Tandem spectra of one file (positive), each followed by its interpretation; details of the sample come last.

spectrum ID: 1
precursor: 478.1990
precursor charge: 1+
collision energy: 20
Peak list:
mz:56.0488 ab:5 = C3H6N+
mz:61.0371 ab:11
mz:69.0682 ab:8 = C5H9+
mz:95.0485 ab:6 = C6H7O+
mz:107.0829 ab:6
mz:123.0401 ab:8
mz:149.0568 ab:8
mz:171.0777 ab:8 = C12H11O+
mz:175.1458 ab:6 = C13H19+
mz:215.0664 ab:17
mz:283.2350 ab:6
mz:300.1567 ab:7 = C18H22NO3+
mz:301.1546 ab:9 = C22H21O+
mz:302.1414 ab:8 = C10H24NO9+
mz:302.1711 ab:100
mz:303.1747 ab:13
mz:304.1927 ab:6 = C18H26NO3+
mz:478.2039 ab:9 = C24H32NO9+ (precursor)
$$$$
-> Ion formula C24H32NO9+; adduct and structure open. A better scan would help confirm this. tR 566 s.

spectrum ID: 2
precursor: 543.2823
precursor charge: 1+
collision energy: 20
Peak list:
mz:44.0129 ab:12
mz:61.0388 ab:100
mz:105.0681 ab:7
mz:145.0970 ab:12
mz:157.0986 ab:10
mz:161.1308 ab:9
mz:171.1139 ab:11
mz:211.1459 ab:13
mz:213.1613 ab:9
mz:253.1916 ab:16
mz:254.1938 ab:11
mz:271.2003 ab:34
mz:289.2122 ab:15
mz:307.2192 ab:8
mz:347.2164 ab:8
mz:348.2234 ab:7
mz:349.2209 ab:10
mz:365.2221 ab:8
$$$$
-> Best ion formula, uncertain: C27H43O11+. This ion alone may not settle the call. Some main peaks are unassigned, so the spectrum may be mixed. tR 565 s.

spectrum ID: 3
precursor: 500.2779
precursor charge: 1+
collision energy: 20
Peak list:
mz:41.0377 ab:20 = C3H5+
mz:107.0837 ab:18 = C8H11+
mz:125.8630 ab:18
mz:130.0710 ab:18
mz:133.0841 ab:18 = C6H13O3+
mz:141.0159 ab:20 = C6H5O4+
mz:149.0907 ab:24
mz:151.0729 ab:25 = C9H11O2+
mz:175.1087 ab:19
mz:198.1320 ab:21
mz:213.1601 ab:40
mz:217.0317 ab:18 = C8H9O7+
mz:253.1911 ab:100 = C19H25+
mz:254.1952 ab:17
mz:271.2035 ab:77 = C19H27O+
mz:272.2044 ab:24
mz:289.2072 ab:53
mz:307.2226 ab:22 = C19H31O3+
$$$$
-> Best ion formula, uncertain: C25H42NO9+. This ion alone may not settle the call. tR 566 s.

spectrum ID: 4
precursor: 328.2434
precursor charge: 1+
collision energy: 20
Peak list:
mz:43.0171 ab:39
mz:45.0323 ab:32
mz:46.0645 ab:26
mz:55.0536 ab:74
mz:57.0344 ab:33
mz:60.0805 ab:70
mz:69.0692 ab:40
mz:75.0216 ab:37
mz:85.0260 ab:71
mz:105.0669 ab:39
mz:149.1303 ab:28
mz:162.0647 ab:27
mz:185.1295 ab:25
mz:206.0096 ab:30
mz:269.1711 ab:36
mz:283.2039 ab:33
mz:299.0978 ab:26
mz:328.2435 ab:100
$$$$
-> Best ion formula, uncertain: C18H34NO4+. A better scan would help confirm this. tR 564 s.

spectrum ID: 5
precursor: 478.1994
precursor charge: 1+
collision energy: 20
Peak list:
mz:45.0333 ab:5 = C2H5O+
mz:69.0689 ab:11 = C5H9+
mz:112.0726 ab:7
mz:123.0423 ab:10 = C7H7O2+
mz:124.0463 ab:6
mz:127.0509 ab:5
mz:130.0660 ab:4 = C9H8N+
mz:138.0890 ab:5 = C8H12NO+
mz:141.0682 ab:6 = C11H9+
mz:179.1250 ab:4 = C8H19O4+
mz:180.1358 ab:8 = C11H18NO+
mz:189.0857 ab:7
mz:283.2358 ab:5
mz:302.1703 ab:100
mz:302.2128 ab:5 = C19H28NO2+
mz:303.1740 ab:28
mz:304.1484 ab:6
mz:478.2025 ab:17 = C24H32NO9+ (precursor)
$$$$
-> Best ion formula, uncertain: C24H32NO9+. A better scan would help confirm this. tR 564 s.

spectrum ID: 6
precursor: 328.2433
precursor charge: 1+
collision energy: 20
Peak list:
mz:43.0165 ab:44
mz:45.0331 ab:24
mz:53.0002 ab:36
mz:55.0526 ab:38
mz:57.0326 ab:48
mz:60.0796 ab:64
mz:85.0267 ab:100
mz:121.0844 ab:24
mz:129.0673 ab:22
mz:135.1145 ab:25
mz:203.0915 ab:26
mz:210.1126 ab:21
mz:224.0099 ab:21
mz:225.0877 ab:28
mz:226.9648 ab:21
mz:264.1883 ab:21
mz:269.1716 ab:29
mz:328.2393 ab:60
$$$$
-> Losses from the precursor: C3H9N to 269.1716. Low-mass fragments fit 121.0844 C5H13O3+, 60.0796 C3H10N+, 57.0326 C3H5O+, 55.0526 C4H7+, 45.0331 C2H5O+, 43.0165 C2H3O+. Candidate ion formulas, none certain: C18H34NO4+ (score 0.37, explains 70%). tR 565 s.

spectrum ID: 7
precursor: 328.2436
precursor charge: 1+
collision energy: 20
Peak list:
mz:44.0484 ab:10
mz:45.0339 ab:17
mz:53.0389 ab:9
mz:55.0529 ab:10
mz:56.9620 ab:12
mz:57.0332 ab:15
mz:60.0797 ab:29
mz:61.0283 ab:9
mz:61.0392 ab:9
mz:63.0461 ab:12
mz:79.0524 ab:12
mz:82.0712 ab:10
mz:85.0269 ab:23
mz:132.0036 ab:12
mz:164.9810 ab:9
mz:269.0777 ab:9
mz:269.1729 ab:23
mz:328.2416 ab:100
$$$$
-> Losses from the precursor: C3H9N to 269.1729. Low-mass fragments fit 61.0283 C2H5O2+, 60.0797 C3H10N+, 57.0332 C3H5O+, 55.0529 C4H7+, 53.0389 C4H5+, 45.0339 C2H5O+, 44.0484 C2H6N+. Candidate ion formulas, none certain: C18H34NO4+ (score 0.13, explains 60%). tR 565 s.

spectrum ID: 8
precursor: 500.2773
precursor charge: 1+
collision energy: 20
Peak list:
mz:69.0667 ab:10
mz:107.0820 ab:9
mz:109.0609 ab:8
mz:135.0419 ab:9 = C8H7O2+
mz:157.0975 ab:9
mz:159.0259 ab:8
mz:185.1284 ab:13
mz:211.1436 ab:10
mz:233.1222 ab:9
mz:238.1035 ab:15
mz:245.1838 ab:13
mz:253.1942 ab:23 = C19H25+
mz:271.2011 ab:100 = C19H27O+
mz:289.2097 ab:14
mz:323.1791 ab:23
mz:327.1871 ab:10
mz:385.2301 ab:12
mz:465.2369 ab:17
$$$$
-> Best ion formula, uncertain: C25H42NO9+. This ion alone may not settle the call. tR 564 s.

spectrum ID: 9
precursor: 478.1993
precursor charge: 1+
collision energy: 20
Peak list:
mz:103.0510 ab:6
mz:112.0751 ab:12 = C6H10NO+
mz:122.0951 ab:9 = C8H12N+
mz:123.0419 ab:28 = C7H7O2+
mz:138.0893 ab:6 = C8H12NO+
mz:149.0559 ab:15
mz:151.0361 ab:7
mz:173.0586 ab:7 = C11H9O2+
mz:175.0356 ab:9
mz:180.1348 ab:10
mz:189.0591 ab:7
mz:283.2441 ab:7
mz:284.2624 ab:6
mz:301.0386 ab:6
mz:302.1707 ab:100
mz:303.1747 ab:26
mz:305.1708 ab:7 = C18H25O4+
mz:478.1998 ab:7 = C24H32NO9+ (precursor)
$$$$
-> Likely formula C24H31NO9 ([M+H]+, ion C24H32NO9+). A better scan would help confirm this. tR 564 s.

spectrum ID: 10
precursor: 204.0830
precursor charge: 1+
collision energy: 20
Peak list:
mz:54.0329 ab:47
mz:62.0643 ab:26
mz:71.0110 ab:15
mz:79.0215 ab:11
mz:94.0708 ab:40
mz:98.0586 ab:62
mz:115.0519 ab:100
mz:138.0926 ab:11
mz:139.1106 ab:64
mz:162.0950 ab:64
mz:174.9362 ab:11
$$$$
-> Low-mass fragments fit 71.0110 C3H3O2+, 54.0329 C3H4N+. tR 564 s.

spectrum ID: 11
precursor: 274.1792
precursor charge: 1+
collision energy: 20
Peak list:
mz:41.0380 ab:37 = C3H5+
mz:43.0165 ab:14 = C2H3O+
mz:53.0377 ab:25 = C4H5+
mz:55.0537 ab:79 = C4H7+
mz:57.0693 ab:29 = C4H9+
mz:61.0095 ab:61 = C2H5S+
mz:67.0531 ab:31 = C5H7+
mz:69.0688 ab:100 = C5H9+
mz:71.0471 ab:12 = C4H7O+
mz:106.0726 ab:15
mz:133.0997 ab:15 = C10H13+
mz:137.1294 ab:15
mz:145.0292 ab:14
mz:161.1282 ab:15
mz:169.1022 ab:71 = C10H17S+
mz:211.1123 ab:25 = C12H19OS+ loss of C2H9NO
mz:229.1229 ab:39 = C12H21O2S+ loss of C2H7N
mz:257.1537 ab:15 = C14H25O2S+ loss of NH3
$$$$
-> Likely formula C14H27NO2S ([M+H]+, ion C14H28NO2S+). tR 564 s.

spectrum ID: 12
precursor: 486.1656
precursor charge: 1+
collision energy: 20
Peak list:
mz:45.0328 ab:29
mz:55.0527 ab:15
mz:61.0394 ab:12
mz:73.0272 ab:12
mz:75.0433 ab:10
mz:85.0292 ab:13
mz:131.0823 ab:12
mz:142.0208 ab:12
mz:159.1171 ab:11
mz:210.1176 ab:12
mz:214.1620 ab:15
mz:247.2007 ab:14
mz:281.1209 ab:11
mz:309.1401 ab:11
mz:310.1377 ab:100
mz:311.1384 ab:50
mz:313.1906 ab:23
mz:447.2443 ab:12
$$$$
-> Losses from the precursor: C6H8O6 to 310.1377. Low-mass fragments fit 85.0292 C4H5O2+, 75.0433 C3H7O2+, 73.0272 C3H5O2+, 55.0527 C4H7+, 45.0328 C2H5O+. tR 564 s.

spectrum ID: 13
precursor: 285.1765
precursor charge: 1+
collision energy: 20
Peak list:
mz:41.0373 ab:54 = C3H5+
mz:46.0366 ab:28
mz:55.0535 ab:98 = C4H7+
mz:56.0484 ab:33 = C3H6N+
mz:57.0690 ab:30 = C4H9+
mz:61.0386 ab:34
mz:67.0531 ab:35 = C5H7+
mz:69.0687 ab:61 = C5H9+
mz:87.0368 ab:29
mz:115.0514 ab:30 = C4H7N2O2+
mz:119.0833 ab:39 = C9H11+
mz:121.0724 ab:30
mz:130.0463 ab:100
mz:147.0728 ab:63
mz:166.0685 ab:29
mz:187.1472 ab:28
mz:189.0872 ab:30 = C7H13N2O4+ loss of C7H12
mz:205.0845 ab:37
$$$$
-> Likely formula C14H24N2O4 ([M+H]+, ion C14H25N2O4+). Likely class: Carboxylic acids and derivatives. A better scan would help confirm this. tR 566 s.

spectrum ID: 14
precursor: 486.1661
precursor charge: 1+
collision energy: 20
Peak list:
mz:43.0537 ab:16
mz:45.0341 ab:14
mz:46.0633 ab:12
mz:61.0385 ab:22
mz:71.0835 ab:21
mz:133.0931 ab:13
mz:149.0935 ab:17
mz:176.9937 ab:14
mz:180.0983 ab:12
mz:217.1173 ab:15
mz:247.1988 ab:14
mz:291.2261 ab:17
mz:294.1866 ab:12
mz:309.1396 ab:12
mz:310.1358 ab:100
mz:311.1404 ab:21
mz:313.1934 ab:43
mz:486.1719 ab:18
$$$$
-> Losses from the precursor: C6H8O6 to 310.1358. Low-mass fragments fit 71.0835 C5H11+, 46.0633 C2H8N+, 45.0341 C2H5O+, 43.0537 C3H7+. tR 565 s.

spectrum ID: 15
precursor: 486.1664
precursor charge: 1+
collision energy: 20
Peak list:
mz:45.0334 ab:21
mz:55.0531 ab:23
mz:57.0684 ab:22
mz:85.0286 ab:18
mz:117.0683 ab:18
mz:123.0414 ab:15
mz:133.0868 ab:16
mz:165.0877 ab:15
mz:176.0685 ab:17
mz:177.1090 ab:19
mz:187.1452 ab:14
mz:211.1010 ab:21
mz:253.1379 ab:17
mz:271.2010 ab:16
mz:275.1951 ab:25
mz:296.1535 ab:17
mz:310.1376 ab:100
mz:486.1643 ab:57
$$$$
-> Losses from the precursor: C6H8O6 to 310.1376. Low-mass fragments fit 85.0286 C4H5O2+, 57.0684 C4H9+, 55.0531 C4H7+, 45.0334 C2H5O+. tR 565 s.

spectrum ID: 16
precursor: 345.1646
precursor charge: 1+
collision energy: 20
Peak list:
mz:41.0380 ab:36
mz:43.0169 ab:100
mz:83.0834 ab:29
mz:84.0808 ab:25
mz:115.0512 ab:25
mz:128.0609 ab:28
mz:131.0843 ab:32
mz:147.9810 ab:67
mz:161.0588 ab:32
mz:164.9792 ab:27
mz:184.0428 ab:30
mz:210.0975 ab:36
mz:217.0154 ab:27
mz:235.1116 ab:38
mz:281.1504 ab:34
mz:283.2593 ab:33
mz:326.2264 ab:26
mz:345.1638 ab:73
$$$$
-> Losses from the precursor: CH2O2 + H2O to 281.1504. Low-mass fragments fit 84.0808 C5H10N+, 83.0834 C6H11+, 43.0169 C2H3O+, 41.0380 C3H5+. Often a marker: 84.0808 (lysine or pipecolate immonium); isomers are possible. tR 566 s.

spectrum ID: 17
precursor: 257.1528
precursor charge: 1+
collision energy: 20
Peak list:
mz:41.0381 ab:13 = C3H5+
mz:45.0331 ab:11 = C2H5O+
mz:53.0393 ab:11 = C4H5+
mz:55.0539 ab:100 = C4H7+
mz:65.0372 ab:23 = C5H5+
mz:67.0527 ab:29 = C5H7+
mz:69.0690 ab:41 = C5H9+
mz:117.0564 ab:12
mz:131.0857 ab:13 = C10H11+
mz:133.0623 ab:12 = C9H9O+
mz:135.1137 ab:20
mz:140.0142 ab:12
mz:149.1299 ab:10 = C11H17+
mz:156.0642 ab:18
mz:183.1200 ab:13 = C11H19S+ loss of C3H6O2
mz:210.0855 ab:12
mz:227.0760 ab:11
mz:238.0797 ab:15
$$$$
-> Best ion formula, uncertain: C14H25O2S+. This ion alone may not settle the call. tR 564 s.

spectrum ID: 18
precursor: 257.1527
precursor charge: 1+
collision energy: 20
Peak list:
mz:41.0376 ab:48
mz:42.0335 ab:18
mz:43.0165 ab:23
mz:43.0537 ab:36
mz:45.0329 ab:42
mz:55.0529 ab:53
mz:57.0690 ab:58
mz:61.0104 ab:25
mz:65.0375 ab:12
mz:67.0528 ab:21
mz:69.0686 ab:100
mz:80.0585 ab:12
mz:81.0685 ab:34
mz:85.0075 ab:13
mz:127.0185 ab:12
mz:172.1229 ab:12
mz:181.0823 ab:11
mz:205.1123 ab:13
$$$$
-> Low-mass fragments fit 69.0686 C5H9+, 57.0690 C4H9+, 55.0529 C4H7+, 45.0329 C2H5O+, 43.0537 C3H7+, 43.0165 C2H3O+, 42.0335 C2H4N+, 41.0376 C3H5+. tR 565 s.

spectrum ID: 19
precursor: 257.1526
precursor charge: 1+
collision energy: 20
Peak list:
mz:41.0379 ab:31 = C3H5+
mz:44.0128 ab:16
mz:53.0378 ab:25 = C4H5+
mz:55.0537 ab:94 = C4H7+
mz:57.0681 ab:34 = C4H9+
mz:61.0093 ab:68 = C2H5S+
mz:67.0535 ab:17 = C5H7+
mz:68.0239 ab:24
mz:69.0690 ab:100 = C5H9+
mz:72.9586 ab:18
mz:73.0637 ab:17 = C4H9O+
mz:81.0687 ab:24 = C6H9+
mz:82.0694 ab:14
mz:85.0271 ab:28 = C4H5O2+
mz:137.1308 ab:41 = C10H17+
mz:144.0772 ab:13
mz:193.1000 ab:14
mz:221.0673 ab:15
$$$$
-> Best ion formula, uncertain: C14H25O2S+. This ion alone may not settle the call. tR 564 s.

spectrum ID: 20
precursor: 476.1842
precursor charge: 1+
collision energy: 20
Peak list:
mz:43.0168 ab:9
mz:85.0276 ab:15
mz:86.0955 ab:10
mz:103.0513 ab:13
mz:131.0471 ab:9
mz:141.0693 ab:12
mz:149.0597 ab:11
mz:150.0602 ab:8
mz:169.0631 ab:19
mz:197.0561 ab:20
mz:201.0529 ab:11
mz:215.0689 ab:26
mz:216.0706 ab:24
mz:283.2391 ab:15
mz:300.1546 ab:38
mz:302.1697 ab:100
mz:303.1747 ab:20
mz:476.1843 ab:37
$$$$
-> Losses from the precursor: C6H8O6 to 300.1546. Low-mass fragments fit 86.0955 C5H12N+, 43.0168 C2H3O+. Candidate ion formulas, none certain: C22H31NNaO9+ (score 0.12, explains 96%). tR 566 s.

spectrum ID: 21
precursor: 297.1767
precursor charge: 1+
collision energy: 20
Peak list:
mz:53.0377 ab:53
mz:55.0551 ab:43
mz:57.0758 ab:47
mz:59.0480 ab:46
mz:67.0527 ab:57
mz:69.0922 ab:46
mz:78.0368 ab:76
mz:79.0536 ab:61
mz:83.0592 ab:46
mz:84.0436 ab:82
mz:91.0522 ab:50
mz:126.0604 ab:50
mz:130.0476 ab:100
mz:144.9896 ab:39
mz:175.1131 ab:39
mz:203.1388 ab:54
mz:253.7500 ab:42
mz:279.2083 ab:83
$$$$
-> Low-mass fragments fit 59.0480 C3H7O+, 55.0551 C4H7+. tR 566 s.

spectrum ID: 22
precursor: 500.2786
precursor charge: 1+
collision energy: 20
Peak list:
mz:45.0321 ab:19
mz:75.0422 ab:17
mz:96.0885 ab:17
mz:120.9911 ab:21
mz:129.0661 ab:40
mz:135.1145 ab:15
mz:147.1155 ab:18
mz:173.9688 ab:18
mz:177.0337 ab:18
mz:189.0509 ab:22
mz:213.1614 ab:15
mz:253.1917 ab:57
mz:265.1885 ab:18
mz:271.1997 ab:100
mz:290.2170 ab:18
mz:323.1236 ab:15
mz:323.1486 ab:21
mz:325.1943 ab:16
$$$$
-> Low-mass fragments fit 75.0422 C3H7O2+, 45.0321 C2H5O+. tR 566 s.

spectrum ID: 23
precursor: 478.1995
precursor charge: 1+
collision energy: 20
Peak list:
mz:45.0323 ab:7 = C2H5O+
mz:109.0508 ab:5 = C3H9O4+
mz:112.0718 ab:12
mz:123.0813 ab:5 = C8H11O+
mz:161.1319 ab:5 = C12H17+
mz:170.0622 ab:10
mz:171.0775 ab:6 = C12H11O+
mz:173.0576 ab:5 = C11H9O2+
mz:173.0932 ab:5 = C12H13O+
mz:180.1368 ab:7 = C11H18NO+
mz:187.0744 ab:7 = C12H11O2+
mz:215.0675 ab:8 = C13H11O3+
mz:217.0813 ab:5
mz:274.1760 ab:9
mz:301.1584 ab:13 = C22H21O+
mz:302.1698 ab:100
mz:303.1763 ab:23
mz:478.2016 ab:14 = C24H32NO9+ (precursor)
$$$$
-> Ion formula C24H32NO9+; adduct and structure open. A better scan would help confirm this. tR 565 s.

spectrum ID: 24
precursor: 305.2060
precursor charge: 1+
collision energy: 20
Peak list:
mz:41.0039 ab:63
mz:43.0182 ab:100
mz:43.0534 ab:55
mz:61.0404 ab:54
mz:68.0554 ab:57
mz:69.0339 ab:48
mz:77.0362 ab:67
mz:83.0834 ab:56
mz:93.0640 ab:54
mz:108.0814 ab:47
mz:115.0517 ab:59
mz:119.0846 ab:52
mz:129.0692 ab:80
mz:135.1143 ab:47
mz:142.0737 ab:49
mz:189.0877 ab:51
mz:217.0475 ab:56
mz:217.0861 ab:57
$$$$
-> Best ion formula, uncertain: C19H29O3+. A better scan would help confirm this. Some main peaks are unassigned, so the spectrum may be mixed. tR 566 s.

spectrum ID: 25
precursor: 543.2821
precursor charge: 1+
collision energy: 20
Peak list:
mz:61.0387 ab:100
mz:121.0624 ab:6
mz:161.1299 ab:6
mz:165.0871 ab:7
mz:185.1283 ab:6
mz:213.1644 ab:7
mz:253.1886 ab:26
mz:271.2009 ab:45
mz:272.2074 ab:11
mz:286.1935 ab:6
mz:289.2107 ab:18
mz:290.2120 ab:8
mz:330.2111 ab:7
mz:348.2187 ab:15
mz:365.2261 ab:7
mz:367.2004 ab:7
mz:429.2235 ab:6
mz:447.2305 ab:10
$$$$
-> Unassigned. tR 564 s.

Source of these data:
Sample origin: Homo sapiens
Mass spectrometer: Bruker TIMS tof MS
Preparation in this study: Urine centrifuged, passed through 10 kDa FASP membrane (filtrate and residue collected) or left untreated, water-diluted; reversed-phase C18 LC, Bruker timsTOF/QTOF, positive mode, auto-MS/MS.
Extract: untreated raw urine
Material: urine
Run details: sample source: Urine; factor: Metabolite peak Area
Dataset: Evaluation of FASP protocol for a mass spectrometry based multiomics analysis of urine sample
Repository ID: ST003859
